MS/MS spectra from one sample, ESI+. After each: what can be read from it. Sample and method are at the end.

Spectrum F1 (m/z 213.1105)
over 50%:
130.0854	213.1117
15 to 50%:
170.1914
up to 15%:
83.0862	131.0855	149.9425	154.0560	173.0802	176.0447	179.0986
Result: Low-mass fragments fit 83.0862 C6H11+. Eluted at 13.7 min.

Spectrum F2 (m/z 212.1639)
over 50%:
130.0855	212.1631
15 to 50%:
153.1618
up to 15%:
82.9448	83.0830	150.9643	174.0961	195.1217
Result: Likely formula C12H21NO2 ([M+H]+, ion C12H22NO2+). This scan alone may not settle the call. Confidence 0.81. Eluted at 13.4 min.
Peak assignments: 212.1631 C12H22NO2+ precursor; 130.0855 C6H12NO2+ (loss of C6H10)
Possible structures for C12H21NO2 [M+H]+ (probability): 0.13 1-(cyclohexylamino)cyclopentane-1-carboxylic acid, O=C(O)C1(NC2CCCCC2)CCCC1; 0.04 cyclohexyl piperidine-2-carboxylate, O=C(OC1CCCCC1)C1CCCCN1; 0.03 cyclohexyl piperidine-1-carboxylate, O=C(OC1CCCCC1)N1CCCCC1; 0.80 something else

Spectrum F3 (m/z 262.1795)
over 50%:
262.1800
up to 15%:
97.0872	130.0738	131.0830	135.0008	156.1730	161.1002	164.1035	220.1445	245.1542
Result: Best ion formula, uncertain: C16H24NO2+. Eluted at 13.2 min.

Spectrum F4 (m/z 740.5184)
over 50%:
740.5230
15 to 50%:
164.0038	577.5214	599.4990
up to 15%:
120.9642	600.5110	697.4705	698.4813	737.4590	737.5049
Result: Best ion formula, uncertain: C39H76NNaO8P+. Eluted at 13.2 min.

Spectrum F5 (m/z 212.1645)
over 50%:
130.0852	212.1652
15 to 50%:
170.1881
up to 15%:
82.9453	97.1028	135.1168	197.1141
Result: Likely formula C12H21NO2 ([M+H]+, ion C12H22NO2+). Confidence 0.84. Eluted at 13.4 min.
Peak assignments: 212.1652 C12H22NO2+ precursor; 135.1168 C10H15+ (loss of C2H7NO2); 130.0852 C6H12NO2+ (loss of C6H10)
Possible structures for C12H21NO2 [M+H]+ (probability): 0.07 1-(cyclohexylamino)cyclopentane-1-carboxylic acid, O=C(O)C1(NC2CCCCC2)CCCC1; 0.04 cyclohexyl piperidine-2-carboxylate, O=C(OC1CCCCC1)C1CCCCN1; 0.04 cyclohexyl piperidine-1-carboxylate, O=C(OC1CCCCC1)N1CCCCC1; 0.85 something else

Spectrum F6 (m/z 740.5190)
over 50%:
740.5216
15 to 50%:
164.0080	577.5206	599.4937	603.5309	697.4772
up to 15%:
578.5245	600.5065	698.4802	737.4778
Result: Likely formula C39H76NO8P ([M+Na]+, ion C39H76NNaO8P+). Confidence 0.77. Eluted at 13.7 min.
Peak assignments: 740.5216 C39H76NNaO8P+ precursor; 697.4772 C37H71NaO8P+ (loss of C2H5N); 603.5309 C37H72NaO4+; 600.5065 C33H72NNaO4P+; 577.5206 C37H69O4+; 164.0080 C2H8NNaO4P+

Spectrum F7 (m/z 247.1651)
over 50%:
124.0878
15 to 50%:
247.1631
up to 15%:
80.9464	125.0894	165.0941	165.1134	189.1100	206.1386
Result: Best ion formula, uncertain: C12H19N6+. This scan alone may not settle the call. Eluted at 13.1 min.

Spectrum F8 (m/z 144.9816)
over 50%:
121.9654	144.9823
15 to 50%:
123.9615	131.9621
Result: Likely inorganic or metal-containing ion. Confidence 0.80. Eluted at 13.6 min.

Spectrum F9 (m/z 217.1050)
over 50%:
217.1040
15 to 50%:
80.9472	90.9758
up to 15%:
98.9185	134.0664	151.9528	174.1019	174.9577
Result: Likely inorganic or metal-containing ion. This scan alone may not settle the call. Confidence 0.78. Eluted at 13.4 min.

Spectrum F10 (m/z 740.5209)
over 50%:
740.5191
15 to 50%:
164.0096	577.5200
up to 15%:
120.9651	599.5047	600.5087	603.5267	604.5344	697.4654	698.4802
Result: Best ion formula, uncertain: C39H76NNaO8P+. Confidence 0.74. Eluted at 13.7 min.
Peak assignments: 740.5191 C39H76NNaO8P+ precursor; 577.5200 C37H69O4+

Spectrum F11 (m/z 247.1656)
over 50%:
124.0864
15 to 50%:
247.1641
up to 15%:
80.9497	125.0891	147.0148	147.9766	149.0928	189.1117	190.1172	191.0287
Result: Best ion formula, uncertain: C12H19N6+. This scan alone may not settle the call. Confidence 0.88. Eluted at 13.7 min.
Peak assignments: 247.1641 C12H19N6+ precursor; 124.0864 C6H10N3+

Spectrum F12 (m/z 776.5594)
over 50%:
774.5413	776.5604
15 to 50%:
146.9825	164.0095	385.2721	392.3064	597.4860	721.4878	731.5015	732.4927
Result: Best ion formula, uncertain: C45H79NO7P+. Eluted at 13.5 min.

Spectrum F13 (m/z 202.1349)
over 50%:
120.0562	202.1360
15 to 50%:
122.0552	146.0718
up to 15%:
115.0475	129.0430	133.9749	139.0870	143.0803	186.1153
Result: Mass differences fit C4H8 to 146.0718. Eluted at 13.6 min.

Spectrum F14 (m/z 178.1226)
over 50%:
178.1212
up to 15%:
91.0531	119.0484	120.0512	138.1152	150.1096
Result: The ion is C11H16NO+. Eluted at 13.8 min.

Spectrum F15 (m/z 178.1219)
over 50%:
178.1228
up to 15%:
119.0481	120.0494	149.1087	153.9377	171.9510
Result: The ion is C11H16NO+. This scan alone may not settle the call. Eluted at 13.2 min.

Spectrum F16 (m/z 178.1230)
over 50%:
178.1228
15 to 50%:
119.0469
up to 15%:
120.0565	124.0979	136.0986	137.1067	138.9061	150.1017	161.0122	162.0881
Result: The ion is C11H16NO+. This scan alone may not settle the call. Eluted at 13.8 min.

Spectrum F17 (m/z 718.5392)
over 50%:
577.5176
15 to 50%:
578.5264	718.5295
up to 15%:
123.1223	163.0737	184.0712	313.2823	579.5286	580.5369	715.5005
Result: The ion is C39H77NO8P+. Likely class: Glycerophospholipids. This scan alone may not settle the call. Confidence 0.97. Eluted at 13.1 min.
Peak assignments: 718.5295 C39H77NO8P+ precursor; 578.5264 C33H73NO4P+; 577.5176 C37H69O4+

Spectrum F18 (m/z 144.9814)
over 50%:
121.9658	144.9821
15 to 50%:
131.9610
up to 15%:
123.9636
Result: Likely inorganic or metal-containing ion. Confidence 0.80. Eluted at 13.6 min.

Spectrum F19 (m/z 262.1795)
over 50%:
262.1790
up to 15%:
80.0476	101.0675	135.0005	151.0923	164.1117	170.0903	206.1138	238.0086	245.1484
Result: Best ion formula, uncertain: C16H24NO2+. Eluted at 13.7 min.

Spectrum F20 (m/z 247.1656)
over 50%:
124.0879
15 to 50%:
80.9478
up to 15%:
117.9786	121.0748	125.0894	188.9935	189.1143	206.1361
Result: Best ion formula, uncertain: C12H19N6+. This scan alone may not settle the call. Eluted at 13.7 min.

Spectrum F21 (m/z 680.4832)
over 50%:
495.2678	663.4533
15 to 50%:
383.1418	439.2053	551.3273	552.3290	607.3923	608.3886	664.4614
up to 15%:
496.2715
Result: Likely Tris(2,4-di-tert-butylphenyl)phosphate, CC(C)(C)c1ccc(OP(=O)(Oc2ccc(C(C)(C)C)cc2C(C)(C)C)Oc2ccc(C(C)(C)C)cc2C(C)(C)C)c(C(C)(C)C)c1 (C42H63O4P, [M+NH4]+). Confidence 0.83. Eluted at 13.4 min.
Peak assignments: 664.4614 C42H65O4P+•; 663.4533 C42H64O4P+ (loss of NH3); 607.3923 C38H56O4P+ (loss of C4H11N); 551.3273 C34H48O4P+; 383.1418 C22H24O4P+
Possible structures for C42H63O4P [M+NH4]+ (probability): 0.83 Tris(2,4-di-tert-butylphenyl)phosphate, CC(C)(C)c1ccc(OP(=O)(Oc2ccc(C(C)(C)C)cc2C(C)(C)C)Oc2ccc(C(C)(C)C)cc2C(C)(C)C)c(C(C)(C)C)c1; 0.17 something else

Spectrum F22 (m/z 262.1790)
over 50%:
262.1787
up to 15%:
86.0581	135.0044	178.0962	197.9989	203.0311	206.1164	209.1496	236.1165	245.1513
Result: Best ion formula, uncertain: C16H24NO2+. This scan alone may not settle the call. Eluted at 13.7 min.

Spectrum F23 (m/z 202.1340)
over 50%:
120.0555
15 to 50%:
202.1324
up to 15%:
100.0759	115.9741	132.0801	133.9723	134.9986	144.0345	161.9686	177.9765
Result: Low-mass fragments fit 132.0801 C9H10N+. Tentative formulas, best first: C12H16N3+ (39% of fragment height). Eluted at 13.7 min.

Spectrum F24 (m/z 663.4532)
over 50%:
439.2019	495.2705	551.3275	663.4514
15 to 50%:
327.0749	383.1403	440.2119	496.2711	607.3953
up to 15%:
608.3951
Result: The ion is C42H64O4P+. Confidence 0.95. Eluted at 13.4 min.
Peak assignments: 663.4514 C42H64O4P+ precursor; 608.3951 C38H57O4P+•; 551.3275 C34H48O4P+; 440.2119 C26H33O4P+•; 439.2019 C26H32O4P+; 383.1403 C22H24O4P+

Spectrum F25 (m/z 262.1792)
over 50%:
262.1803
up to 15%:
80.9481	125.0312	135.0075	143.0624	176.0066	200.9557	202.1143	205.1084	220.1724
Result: Best ion formula, uncertain: C16H24NO2+. This scan alone may not settle the call. Eluted at 13.7 min.

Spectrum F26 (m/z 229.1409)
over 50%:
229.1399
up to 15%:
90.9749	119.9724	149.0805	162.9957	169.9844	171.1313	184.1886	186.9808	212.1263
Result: No annotation. Eluted at 13.2 min.

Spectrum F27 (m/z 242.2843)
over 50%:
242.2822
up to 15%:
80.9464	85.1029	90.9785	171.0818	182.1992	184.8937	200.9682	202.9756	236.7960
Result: Best ion formula, uncertain: C16H36N+. Eluted at 13.5 min.

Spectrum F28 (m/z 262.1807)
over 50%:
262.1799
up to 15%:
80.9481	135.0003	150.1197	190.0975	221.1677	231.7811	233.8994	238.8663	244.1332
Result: Best ion formula, uncertain: C16H24NO2+. This scan alone may not settle the call. Eluted at 13.1 min.

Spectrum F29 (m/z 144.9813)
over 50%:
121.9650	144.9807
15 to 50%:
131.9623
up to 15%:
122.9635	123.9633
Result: Likely inorganic or metal-containing ion. Confidence 0.80. Eluted at 13.6 min.

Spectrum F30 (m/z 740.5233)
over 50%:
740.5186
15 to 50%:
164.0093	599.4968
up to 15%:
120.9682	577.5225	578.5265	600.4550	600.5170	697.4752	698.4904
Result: A weak lead: PE 34:1, C39H76NO8P, [M+Na]+. This ion alone may not settle the call. Confidence 0.58. Eluted at 13.2 min.
Peak assignments: 740.5186 C39H76NNaO8P+ precursor; 697.4752 C37H71NaO8P+ (loss of C2H5N); 600.4550 C37H63NO3P+; 599.4968 C37H68NaO4+; 120.9682 C2H2O4P+

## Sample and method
Species: Mus musculus
Mass spectrometer: Bruker impact HD (Q-TOF)
Preparation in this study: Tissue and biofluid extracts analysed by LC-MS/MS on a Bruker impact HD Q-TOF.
Time: embryonic day 17.5
Study: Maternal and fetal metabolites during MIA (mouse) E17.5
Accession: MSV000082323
